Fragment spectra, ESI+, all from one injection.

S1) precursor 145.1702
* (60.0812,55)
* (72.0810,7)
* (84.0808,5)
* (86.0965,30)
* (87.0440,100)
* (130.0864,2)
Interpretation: Mass differences fit C3H9N to 86.0965. Fragments: 86.0965 C5H12N+, 72.0810 C4H10N+, 60.0812 C3H10N+. The ion is C8H21N2+. Much of the strong signal is not assigned to this ion. RT = 0.2 min

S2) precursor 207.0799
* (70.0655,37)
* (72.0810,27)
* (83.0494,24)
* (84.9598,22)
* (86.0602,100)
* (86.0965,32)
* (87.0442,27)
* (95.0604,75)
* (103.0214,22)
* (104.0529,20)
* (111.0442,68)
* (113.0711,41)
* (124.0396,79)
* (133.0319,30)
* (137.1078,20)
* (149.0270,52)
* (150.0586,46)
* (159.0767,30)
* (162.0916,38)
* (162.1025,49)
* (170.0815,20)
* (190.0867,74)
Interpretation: Mass differences fit CH4S to 159.0767. Assigned ions: 124.0396 C6H6NO2+, 86.0602 C4H8NO+. [M+H]+ of C7H14N2O3S; a weak lead is Glycylmethionine, CSCCC(NC(=O)CN)C(=O)O or something close to it. Class: Carboxylic acids and derivatives. RT = 0.4 min.
Chance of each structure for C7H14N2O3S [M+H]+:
- 0.68 Glycylmethionine, CSCCC(NC(=O)CN)C(=O)O
- 0.32 other

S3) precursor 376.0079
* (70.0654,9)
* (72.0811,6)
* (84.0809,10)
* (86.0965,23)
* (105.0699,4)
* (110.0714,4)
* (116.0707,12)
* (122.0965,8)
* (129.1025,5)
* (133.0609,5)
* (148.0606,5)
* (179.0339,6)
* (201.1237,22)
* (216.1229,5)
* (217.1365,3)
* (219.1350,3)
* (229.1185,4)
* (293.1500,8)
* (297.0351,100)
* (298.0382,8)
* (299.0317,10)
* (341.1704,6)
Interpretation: Likely famotidine, NC(N)=Nc1nc(CSCCC(N)=NS(N)(=O)=O)cs1 (C8H15N7O2S3, [M+K]+). Class: Azoles. This ion alone may not settle the call. RT = 0.7 min

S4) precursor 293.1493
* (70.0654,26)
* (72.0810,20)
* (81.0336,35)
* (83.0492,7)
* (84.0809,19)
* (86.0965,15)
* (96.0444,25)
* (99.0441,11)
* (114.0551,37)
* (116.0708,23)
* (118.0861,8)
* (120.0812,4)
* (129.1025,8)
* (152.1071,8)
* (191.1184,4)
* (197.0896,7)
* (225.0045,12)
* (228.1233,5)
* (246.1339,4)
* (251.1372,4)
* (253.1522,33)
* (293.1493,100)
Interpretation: Ion formula probably C15H21N2O4+. The call may need more than this one scan. RT = 0.9 min

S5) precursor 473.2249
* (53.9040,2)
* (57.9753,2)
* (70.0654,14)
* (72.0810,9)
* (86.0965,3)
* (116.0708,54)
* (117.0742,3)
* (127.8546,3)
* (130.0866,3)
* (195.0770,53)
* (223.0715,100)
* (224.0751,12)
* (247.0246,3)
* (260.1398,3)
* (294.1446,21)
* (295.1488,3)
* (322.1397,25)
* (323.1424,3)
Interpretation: Small ions: 116.0708 C5H10NO2+, 72.0810 C4H10N+, 70.0654 C4H8N+. Tentative formulas, best first: C20H33N4O9+ (84% of fragment height). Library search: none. RT = 1.0 min

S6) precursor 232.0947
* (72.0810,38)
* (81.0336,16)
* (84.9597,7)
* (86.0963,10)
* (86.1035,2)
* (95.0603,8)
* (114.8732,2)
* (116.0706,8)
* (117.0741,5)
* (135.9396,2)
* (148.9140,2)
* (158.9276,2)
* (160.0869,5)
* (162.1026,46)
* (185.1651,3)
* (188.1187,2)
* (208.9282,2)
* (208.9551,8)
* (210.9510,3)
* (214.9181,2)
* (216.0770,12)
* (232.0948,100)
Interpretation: Ion formula probably C11H15NNaO3+. This ion alone may not settle the call. RT = 1.3 min

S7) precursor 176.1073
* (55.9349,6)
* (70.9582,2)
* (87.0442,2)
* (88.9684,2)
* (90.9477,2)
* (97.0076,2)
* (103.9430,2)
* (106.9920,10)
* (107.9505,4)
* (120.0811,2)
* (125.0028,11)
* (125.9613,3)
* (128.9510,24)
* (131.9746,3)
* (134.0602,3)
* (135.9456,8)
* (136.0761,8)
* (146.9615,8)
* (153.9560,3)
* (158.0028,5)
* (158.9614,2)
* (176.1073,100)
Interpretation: Mass differences fit C3H6 to 134.0602. Small ions: 136.0761 C8H10NO+, 120.0811 C8H10N+. Commonly read as 136.0761 (tyrosine immonium), though other structures fit. Formula: undetermined. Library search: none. RT = 1.3 min

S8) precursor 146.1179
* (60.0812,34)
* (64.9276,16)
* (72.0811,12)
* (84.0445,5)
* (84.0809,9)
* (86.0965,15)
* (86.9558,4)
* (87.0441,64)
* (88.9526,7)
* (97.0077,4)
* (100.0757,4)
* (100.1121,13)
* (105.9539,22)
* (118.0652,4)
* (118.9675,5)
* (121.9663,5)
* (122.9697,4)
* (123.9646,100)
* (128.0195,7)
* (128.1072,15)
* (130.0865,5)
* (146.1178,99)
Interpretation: Mass differences fit H2O to 128.1072, CH2O2 to 100.1121, C3H9N to 87.0441, C2H4O2 to 86.0965. Main product ions: 128.1072 C7H14NO+, 87.0441 C4H7O2+, 86.0965 C5H12N+, 60.0812 C3H10N+. The ion is C7H16NO2+. RT = 1.4 min

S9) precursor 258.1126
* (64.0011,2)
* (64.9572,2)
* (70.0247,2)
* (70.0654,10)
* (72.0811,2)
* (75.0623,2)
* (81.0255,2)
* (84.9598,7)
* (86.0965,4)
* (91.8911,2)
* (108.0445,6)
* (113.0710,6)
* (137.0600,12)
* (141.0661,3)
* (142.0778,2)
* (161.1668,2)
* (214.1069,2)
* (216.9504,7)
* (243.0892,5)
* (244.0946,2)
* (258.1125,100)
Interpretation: Fragments: 137.0600 C8H9O2+, 108.0445 C6H6NO+, 72.0811 C4H10N+, 70.0654 C4H8N+. Ion formula probably C15H16NO3+. RT = 1.6 min

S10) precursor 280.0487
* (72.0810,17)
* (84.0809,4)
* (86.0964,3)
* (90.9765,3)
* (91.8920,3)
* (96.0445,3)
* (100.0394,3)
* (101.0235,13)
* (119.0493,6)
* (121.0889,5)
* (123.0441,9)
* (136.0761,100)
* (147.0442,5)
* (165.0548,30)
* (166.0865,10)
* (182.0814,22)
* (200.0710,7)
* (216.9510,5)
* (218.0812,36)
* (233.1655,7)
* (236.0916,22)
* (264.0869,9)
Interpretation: Small ions: 136.0761 C8H10NO+, 123.0441 C7H7O2+, 101.0235 C4H5O3+, 72.0810 C4H10N+. Commonly read as 136.0761 (tyrosine immonium), though other structures fit. Formula: undetermined. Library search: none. RT = 1.7 min

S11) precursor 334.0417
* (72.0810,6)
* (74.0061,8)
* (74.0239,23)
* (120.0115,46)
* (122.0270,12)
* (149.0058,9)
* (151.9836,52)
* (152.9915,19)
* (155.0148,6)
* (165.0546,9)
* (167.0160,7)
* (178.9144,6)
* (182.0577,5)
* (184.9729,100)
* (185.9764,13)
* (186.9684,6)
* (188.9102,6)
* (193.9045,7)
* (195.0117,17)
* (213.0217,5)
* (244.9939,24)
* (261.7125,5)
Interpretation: Fragment formulas: 184.9729 C7H5O2S2+, 151.9836 C3H6NO2S2+. Likely formula C12H15NO6S2 ([M+H]+, ion C12H16NO6S2+). RT = 1.7 min.
Chance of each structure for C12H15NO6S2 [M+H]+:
- 0.16 NC(CSSC(Cc1ccc(O)c(O)c1)C(=O)O)C(=O)O (in silico)
- 0.84 other

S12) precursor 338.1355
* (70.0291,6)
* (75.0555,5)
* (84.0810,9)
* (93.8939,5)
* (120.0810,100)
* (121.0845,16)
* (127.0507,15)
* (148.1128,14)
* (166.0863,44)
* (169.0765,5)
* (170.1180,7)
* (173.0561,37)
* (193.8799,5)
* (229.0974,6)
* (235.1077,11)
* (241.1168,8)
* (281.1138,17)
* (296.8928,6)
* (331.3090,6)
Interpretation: Assigned ions: 173.0561 C6H9N2O4+, 166.0863 C9H12NO2+, 120.0810 C8H10N+. [M+H]+ of C15H19N3O6; a weak lead is Gly-Asp-Phe, NCC(=O)NC(CC(=O)O)C(=O)NC(Cc1ccccc1)C(=O)O or something close to it. RT = 1.7 min.
Chance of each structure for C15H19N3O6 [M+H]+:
- 0.53 Gly-Asp-Phe, NCC(=O)NC(CC(=O)O)C(=O)NC(Cc1ccccc1)C(=O)O
- 0.47 other

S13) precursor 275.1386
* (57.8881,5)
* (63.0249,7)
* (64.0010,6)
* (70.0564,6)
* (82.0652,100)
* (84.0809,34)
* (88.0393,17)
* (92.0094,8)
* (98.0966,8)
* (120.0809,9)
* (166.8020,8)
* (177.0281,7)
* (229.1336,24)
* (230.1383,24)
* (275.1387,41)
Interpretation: Mass differences fit CH2O2 to 229.1336. Fragments: 229.1336 C14H17N2O+, 120.0809 C8H10N+, 98.0966 C6H12N+, 88.0393 C3H6NO2+, 84.0809 C5H10N+, 82.0652 C5H8N+. Ion formula probably C15H19N2O3+. RT = 1.8 min

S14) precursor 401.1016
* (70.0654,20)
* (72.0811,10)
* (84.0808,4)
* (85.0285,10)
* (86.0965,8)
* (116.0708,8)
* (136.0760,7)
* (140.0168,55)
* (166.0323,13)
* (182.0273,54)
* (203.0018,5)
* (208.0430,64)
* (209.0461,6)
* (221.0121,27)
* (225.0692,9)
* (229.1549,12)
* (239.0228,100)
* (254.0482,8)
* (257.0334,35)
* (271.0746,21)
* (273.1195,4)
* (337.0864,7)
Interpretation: Fragments: 257.0334 C7H13O8S+, 239.0228 C7H11O7S+, 221.0121 C7H9O6S+, 208.0430 C10H10NO2S+, 182.0273 C8H8NO2S+, 140.0168 C6H6NOS+. Likely formula C16H20N2O8S ([M+H]+, ion C16H21N2O8S+). RT = 1.9 min

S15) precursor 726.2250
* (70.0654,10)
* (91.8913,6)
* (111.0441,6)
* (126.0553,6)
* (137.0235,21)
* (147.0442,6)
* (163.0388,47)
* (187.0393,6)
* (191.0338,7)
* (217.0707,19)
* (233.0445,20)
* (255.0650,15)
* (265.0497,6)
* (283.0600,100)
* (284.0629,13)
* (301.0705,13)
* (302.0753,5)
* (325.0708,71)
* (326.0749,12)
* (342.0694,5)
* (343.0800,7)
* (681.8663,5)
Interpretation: Ion formula probably C32H40NO18+. RT = 2.2 min

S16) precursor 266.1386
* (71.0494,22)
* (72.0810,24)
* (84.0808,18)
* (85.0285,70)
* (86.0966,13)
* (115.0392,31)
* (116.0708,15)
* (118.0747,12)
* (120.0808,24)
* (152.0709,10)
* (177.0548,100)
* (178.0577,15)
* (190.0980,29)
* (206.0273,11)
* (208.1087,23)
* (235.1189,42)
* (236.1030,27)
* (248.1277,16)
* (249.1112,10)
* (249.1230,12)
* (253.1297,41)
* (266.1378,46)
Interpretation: Mass differences fit NH3 to 249.1112, H2O to 248.1277, C6H10O4 to 120.0808. Peaks explained: 177.0548 C10H9O3+, 85.0285 C4H5O2+. Ion formula probably C14H20NO4+. RT = 2.2 min

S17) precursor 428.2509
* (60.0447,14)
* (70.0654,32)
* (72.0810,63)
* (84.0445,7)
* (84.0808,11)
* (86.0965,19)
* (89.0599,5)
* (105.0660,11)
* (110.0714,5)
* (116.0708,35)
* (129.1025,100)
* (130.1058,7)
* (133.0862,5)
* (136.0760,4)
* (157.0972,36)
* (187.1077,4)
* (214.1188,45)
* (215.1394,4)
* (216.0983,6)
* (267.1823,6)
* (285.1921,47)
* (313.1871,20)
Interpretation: Fragment formulas: 129.1025 C6H13N2O+, 72.0810 C4H10N+. [M+H]+ of C19H33N5O6; a weak lead is CC(C)C(NC(=O)CN)C(=O)NCC(=O)NC(C(=O)N1CCCC1C(=O)O)C(C)C or something close to it. Class: Polypeptides. RT = 2.3 min.
Chance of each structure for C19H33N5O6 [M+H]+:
- 0.57 CC(C)C(NC(=O)CN)C(=O)NCC(=O)NC(C(=O)N1CCCC1C(=O)O)C(C)C
- 0.43 other

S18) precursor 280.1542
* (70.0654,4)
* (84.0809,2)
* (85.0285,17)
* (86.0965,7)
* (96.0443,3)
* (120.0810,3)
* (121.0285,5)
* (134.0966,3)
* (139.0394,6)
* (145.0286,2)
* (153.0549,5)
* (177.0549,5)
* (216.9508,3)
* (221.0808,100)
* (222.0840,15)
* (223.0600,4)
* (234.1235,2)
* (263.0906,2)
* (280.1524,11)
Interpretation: Mass differences fit C3H9N to 221.0808. Fragments: 221.0808 C12H13O4+, 85.0285 C4H5O2+. Likely formula C15H22NO4 ([M]+, ion C15H22NO4+). RT = 2.3 min.
Chance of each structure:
- 0.06 Feruloylcholine, COc1cc(C=CC(=O)OCC[N+](C)(C)C)ccc1O as [M]+
- 0.05 Phenylacetyl-carnitine, C[N+](C)(C)CC(CC(=O)[O-])OC(=O)Cc1ccccc1 as [M+H]+
- 0.89 other

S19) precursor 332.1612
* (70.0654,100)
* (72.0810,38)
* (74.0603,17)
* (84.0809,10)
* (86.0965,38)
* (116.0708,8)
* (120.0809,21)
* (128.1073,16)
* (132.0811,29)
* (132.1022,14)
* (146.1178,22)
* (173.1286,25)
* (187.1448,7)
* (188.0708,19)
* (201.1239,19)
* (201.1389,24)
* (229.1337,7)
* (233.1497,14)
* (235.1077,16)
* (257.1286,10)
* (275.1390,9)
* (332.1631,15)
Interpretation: Small ions: 173.1286 C8H17N2O2+, 132.0811 C9H10N+, 86.0965 C5H12N+, 72.0810 C4H10N+, 70.0654 C4H8N+. Commonly read as 86.0965 (leucine or isoleucine immonium), 70.0654 (proline immonium), though other structures fit. Tentative formulas, best first: C17H22N3O4+ (96% of fragment height). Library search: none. RT = 2.3 min

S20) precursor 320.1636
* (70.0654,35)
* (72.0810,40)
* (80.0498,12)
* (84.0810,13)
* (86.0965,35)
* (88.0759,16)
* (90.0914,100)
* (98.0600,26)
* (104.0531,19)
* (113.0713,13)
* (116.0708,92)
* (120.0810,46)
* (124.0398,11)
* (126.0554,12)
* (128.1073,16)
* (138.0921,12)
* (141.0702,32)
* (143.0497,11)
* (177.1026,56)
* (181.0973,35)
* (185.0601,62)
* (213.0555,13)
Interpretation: Likely formula C13H25N3O4S ([M+H]+, ion C13H26N3O4S+). This scan alone may not settle the call. RT = 2.4 min

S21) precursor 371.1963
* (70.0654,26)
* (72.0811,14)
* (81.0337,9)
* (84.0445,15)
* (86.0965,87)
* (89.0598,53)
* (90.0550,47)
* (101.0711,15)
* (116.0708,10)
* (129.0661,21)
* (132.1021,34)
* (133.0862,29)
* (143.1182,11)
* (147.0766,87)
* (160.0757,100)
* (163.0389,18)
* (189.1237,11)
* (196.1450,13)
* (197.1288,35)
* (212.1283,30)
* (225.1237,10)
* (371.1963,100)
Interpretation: Small ions: 147.0766 C5H11N2O3+, 132.1021 C6H14NO2+, 90.0550 C3H8NO2+, 89.0598 C4H9O2+, 86.0965 C5H12N+. Commonly read as 89.0598 (polyethylene glycol unit), 86.0965 (leucine or isoleucine immonium), though other structures fit. Formula: undetermined. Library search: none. RT = 2.4 min

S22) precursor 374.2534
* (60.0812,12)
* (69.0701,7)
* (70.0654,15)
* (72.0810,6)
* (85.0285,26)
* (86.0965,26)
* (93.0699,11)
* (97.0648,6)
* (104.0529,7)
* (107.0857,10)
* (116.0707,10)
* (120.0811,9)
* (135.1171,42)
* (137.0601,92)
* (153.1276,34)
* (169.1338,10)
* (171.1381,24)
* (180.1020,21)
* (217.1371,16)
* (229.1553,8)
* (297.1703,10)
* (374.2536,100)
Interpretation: Fragment formulas: 153.1276 C10H17O+, 137.0601 C8H9O2+, 135.1171 C10H15+, 86.0965 C5H12N+. Likely formula C19H35NO6 ([M+H]+, ion C19H36NO6+). Class: Fatty Acyls. RT = 2.8 min

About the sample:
Source: Homo sapiens
Acquired on: Q Exactive
Preparation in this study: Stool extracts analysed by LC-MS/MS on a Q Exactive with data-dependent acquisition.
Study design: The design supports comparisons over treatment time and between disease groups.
Clinical group: ulcerative colitis
Time: week 2
Material: feces
Title: Untargeted Metabolomics Samples UCSD
